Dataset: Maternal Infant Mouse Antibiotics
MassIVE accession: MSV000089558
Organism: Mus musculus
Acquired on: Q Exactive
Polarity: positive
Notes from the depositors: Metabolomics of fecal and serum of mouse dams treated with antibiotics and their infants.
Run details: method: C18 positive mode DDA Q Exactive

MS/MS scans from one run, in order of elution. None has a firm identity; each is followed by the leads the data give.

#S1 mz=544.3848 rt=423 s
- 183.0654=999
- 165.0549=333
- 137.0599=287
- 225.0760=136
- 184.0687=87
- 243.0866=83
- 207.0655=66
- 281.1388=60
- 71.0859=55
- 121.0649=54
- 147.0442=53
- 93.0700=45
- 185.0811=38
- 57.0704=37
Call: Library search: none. Formula: undetermined. Fragments with one fitting formula: 137.0599 C8H9O2+, 121.0649 C8H9O+, 71.0859 C5H11+.

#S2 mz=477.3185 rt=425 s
- 477.3193=999 (C26H46NaO6+ precursor)
- 153.0548=983 (C8H9O3+)
- 171.0653=653 (C8H11O4+)
- 129.0912=512 (C7H13O2+)
- 365.1941=230 (C18H30NaO6+)
- 71.0859=209 (C5H11+)
- 125.0599=194 (C7H9O2+)
- 311.2950=188 (C20H39O2+)
- 57.0704=169 (C4H9+)
- 236.1279=157
- 154.0581=148
- 254.1387=127
- 208.1337=107
- 109.1012=100 (C8H13+)
Call: Likely formula C26H46O6 ([M+Na]+, ion C26H46NaO6+). A better scan would help confirm this.

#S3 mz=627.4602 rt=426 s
- 266.1389=999 (C14H20NO4+)
- 248.1284=861 (C14H18NO3+)
- 284.1494=379 (C14H22NO5+)
- 205.1226=190 (C13H17O2+)
- 267.1423=148
- 161.1326=133 (C12H17+)
- 57.0704=131 (C4H9+)
- 91.0575=106
- 249.1317=105
- 309.1335=104 (C16H21O6+)
- 71.0859=86 (C5H11+)
- 73.0471=80
- 223.0640=75
- 355.0706=74
Call: Ion formula probably C34H63N2O8+. A better scan would help confirm this.

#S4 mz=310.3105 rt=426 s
- 310.3107=999 (C20H40NO+ precursor)
- 72.0811=52 (C4H10N+)
- 60.0448=13 (C2H6NO+)
- 73.0287=12
- 181.0500=11
- 57.0704=11 (C4H9+)
- 72.0447=9 (C3H6NO+)
- 71.0858=9 (C5H11+)
- 156.0115=8
- 85.1015=7 (C6H13+)
- 83.0857=6 (C6H11+)
- 81.0700=6 (C6H9+)
- 89.0595=6
- 69.0703=6 (C5H9+)
Call: Tentatively the lipid FA 16:0 amide of pyrrolidine (C20H39NO, [M+H]+).

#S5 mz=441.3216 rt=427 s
- 139.0392=999 (C7H7O3+)
- 181.0497=419 (C9H9O4+)
- 109.0649=388 (C7H9O+)
- 111.0442=206 (C6H7O2+)
- 57.0705=153 (C4H9+)
- 71.0859=133 (C5H11+)
- 157.0496=96 (C7H9O4+)
- 140.0425=81
- 199.0604=74 (C9H11O5+)
- 95.0856=62 (C7H11+)
- 69.0703=52 (C5H9+)
- 109.1014=48 (C8H13+)
- 165.0913=45 (C10H13O2+)
- 182.0532=40
Call: Ion formula probably C25H45O6+. Another ion of the same compound would help confirm this.

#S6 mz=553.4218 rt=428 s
- 254.1389=999 (C13H20NO4+)
- 236.1284=554 (C13H18NO3+)
- 234.1127=315 (C13H16NO3+)
- 252.1233=279 (C13H18NO4+)
- 181.0497=259 (C9H9O4+)
- 190.1228=230 (C12H16NO+)
- 109.0649=197 (C7H9O+)
- 208.1334=179 (C12H18NO2+)
- 71.0859=128 (C5H11+)
- 163.1119=111 (C11H15O+)
- 57.0704=99 (C4H9+)
- 206.1178=86 (C12H16NO2+)
- 218.1178=83 (C13H16NO2+)
- 107.0492=67 (C7H7O+)
Call: Ion formula probably C31H57N2O6+.

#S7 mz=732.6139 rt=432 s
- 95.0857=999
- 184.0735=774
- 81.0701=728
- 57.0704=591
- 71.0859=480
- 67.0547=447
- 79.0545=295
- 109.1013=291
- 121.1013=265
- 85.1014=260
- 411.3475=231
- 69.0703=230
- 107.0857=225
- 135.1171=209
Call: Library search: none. Formula: undetermined. Fragments with one fitting formula: 135.1171 C10H15+, 121.1013 C9H13+, 109.1013 C8H13+, 107.0857 C8H11+, 95.0857 C7H11+, 85.1014 C6H13+, 81.0701 C6H9+, 79.0545 C6H7+, 71.0859 C5H11+, 69.0703 C5H9+, 67.0547 C5H7+, 57.0704 C4H9+.

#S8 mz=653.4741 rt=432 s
- 292.1547=999 (C16H22NO4+)
- 310.1652=434 (C16H24NO5+)
- 246.1491=266 (C15H20NO2+)
- 274.1441=169 (C16H20NO3+)
- 293.1580=165
- 228.1386=141 (C15H18NO+)
- 247.1332=104 (C15H19O3+)
- 256.1335=74 (C16H18NO2+)
- 201.1275=72 (C14H17O+)
- 311.1689=66
- 219.1382=65 (C14H19O2+)
- 229.1228=54 (C15H17O2+)
- 265.1438=50 (C15H21O4+)
- 352.1760=47 (C18H26NO6+)
Call: Ion formula probably C36H65N2O8+.
